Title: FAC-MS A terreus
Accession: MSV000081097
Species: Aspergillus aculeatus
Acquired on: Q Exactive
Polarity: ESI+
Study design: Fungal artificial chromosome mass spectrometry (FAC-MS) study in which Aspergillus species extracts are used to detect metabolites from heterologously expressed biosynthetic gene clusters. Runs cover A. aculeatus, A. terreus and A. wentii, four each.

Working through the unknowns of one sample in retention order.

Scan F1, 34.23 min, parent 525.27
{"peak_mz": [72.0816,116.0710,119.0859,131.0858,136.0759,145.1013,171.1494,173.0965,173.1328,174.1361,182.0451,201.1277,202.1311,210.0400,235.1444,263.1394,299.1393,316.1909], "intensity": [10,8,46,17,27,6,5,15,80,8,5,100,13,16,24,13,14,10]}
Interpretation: Small ions: 173.1328 C13H17+, 145.1013 C11H13+, 131.0858 C10H11+, 119.0859 C9H11+, 116.0710 C5H10NO2+, 72.0816 C4H10N+.

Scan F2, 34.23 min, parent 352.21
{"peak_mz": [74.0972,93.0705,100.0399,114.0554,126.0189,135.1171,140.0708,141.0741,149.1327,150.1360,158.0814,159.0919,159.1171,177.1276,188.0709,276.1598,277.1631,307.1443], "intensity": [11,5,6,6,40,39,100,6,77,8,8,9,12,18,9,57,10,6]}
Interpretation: Small ions: 159.1171 C12H15+, 159.0919 C10H11N2+, 126.0189 C5H4NO3+, 114.0554 C5H8NO2+, 100.0399 C4H6NO2+, 93.0705 C7H9+, 74.0972 C4H12N+.

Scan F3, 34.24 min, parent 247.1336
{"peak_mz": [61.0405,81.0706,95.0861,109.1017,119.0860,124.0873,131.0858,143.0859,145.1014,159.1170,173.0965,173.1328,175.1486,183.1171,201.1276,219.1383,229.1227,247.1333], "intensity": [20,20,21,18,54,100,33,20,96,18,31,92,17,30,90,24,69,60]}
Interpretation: Small ions: 173.1328 C13H17+, 159.1170 C12H15+, 145.1014 C11H13+, 143.0859 C11H11+, 131.0858 C10H11+, 124.0873 C6H10N3+, 119.0860 C9H11+, 109.1017 C8H13+, 95.0861 C7H11+, 81.0706 C6H9+.

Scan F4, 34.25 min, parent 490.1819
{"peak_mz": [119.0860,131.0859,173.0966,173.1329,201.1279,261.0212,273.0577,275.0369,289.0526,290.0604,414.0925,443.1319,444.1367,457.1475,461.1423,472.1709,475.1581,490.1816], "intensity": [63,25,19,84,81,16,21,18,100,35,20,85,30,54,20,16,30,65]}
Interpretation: Likely calcium adduct ion: CaC17H35N2O10Na+. Estimated probability 0.64.

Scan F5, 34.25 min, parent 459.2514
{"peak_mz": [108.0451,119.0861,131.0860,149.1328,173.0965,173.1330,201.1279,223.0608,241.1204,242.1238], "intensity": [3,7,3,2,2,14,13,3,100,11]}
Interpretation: Small ions: 173.1330 C13H17+, 119.0861 C9H11+.

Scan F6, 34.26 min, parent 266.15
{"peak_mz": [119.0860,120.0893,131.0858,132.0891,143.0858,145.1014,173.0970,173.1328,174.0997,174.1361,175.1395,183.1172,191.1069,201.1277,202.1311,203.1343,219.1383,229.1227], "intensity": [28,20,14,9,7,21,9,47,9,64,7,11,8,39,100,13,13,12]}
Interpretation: Small ions: 173.1328 C13H17+, 145.1014 C11H13+, 143.0858 C11H11+, 131.0858 C10H11+, 119.0860 C9H11+.

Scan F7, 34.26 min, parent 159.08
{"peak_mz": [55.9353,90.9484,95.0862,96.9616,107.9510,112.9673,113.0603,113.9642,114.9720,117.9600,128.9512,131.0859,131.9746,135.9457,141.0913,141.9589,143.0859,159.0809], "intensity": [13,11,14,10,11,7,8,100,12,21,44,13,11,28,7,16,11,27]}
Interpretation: Small ions: 143.0859 C11H11+, 131.0859 C10H11+, 95.0862 C7H11+.

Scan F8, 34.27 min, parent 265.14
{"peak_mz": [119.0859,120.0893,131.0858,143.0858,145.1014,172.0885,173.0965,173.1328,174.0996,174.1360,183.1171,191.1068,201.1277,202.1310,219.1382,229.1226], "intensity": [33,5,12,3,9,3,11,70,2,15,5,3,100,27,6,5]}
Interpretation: No annotation.

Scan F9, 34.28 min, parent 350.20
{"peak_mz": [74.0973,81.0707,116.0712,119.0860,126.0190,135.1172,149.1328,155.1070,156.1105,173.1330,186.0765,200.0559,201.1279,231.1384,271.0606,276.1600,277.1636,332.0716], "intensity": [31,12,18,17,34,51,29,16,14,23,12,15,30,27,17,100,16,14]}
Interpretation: Small ions: 173.1330 C13H17+, 126.0190 C5H4NO3+, 119.0860 C9H11+, 116.0712 C5H10NO2+, 81.0707 C6H9+, 74.0973 C4H12N+.

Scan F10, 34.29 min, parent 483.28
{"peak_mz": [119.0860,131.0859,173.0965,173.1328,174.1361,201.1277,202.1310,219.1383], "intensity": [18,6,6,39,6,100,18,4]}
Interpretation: Small ions: 173.1328 C13H17+, 131.0859 C10H11+, 119.0860 C9H11+.

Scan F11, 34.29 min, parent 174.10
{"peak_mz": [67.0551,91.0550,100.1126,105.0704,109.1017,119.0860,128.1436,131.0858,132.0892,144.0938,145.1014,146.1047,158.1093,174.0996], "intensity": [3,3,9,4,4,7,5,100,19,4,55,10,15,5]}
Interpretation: Best ion formula, uncertain: C12H13O+. The selected precursor is its M+1 isotope peak. Estimated probability 0.72.

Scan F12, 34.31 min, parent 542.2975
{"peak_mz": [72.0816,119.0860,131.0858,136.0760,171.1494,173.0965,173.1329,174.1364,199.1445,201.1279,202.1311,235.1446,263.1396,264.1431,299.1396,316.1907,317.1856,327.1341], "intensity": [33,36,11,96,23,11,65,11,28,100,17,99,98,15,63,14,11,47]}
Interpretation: Small ions: 173.1329 C13H17+, 136.0760 C8H10NO+, 131.0858 C10H11+, 119.0860 C9H11+, 72.0816 C4H10N+.

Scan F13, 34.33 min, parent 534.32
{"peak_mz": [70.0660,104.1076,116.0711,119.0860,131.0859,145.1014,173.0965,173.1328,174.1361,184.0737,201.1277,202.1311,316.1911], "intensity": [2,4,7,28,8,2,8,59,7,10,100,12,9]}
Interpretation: Small ions: 173.1328 C13H17+, 131.0859 C10H11+, 119.0860 C9H11+, 116.0711 C5H10NO2+.

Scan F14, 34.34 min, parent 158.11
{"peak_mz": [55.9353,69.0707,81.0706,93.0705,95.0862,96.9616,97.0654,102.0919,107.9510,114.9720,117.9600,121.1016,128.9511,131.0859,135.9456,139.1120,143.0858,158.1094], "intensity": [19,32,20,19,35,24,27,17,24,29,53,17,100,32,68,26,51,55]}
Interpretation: Small ions: 143.0858 C11H11+, 131.0859 C10H11+, 93.0705 C7H9+.

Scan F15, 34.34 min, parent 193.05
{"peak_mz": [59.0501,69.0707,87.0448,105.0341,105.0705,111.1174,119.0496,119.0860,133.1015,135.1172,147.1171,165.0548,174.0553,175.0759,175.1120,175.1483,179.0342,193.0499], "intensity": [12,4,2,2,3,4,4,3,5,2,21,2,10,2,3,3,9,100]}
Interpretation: Small ions: 105.0705 C8H9+, 87.0448 C4H7O2+, 59.0501 C3H7O+.
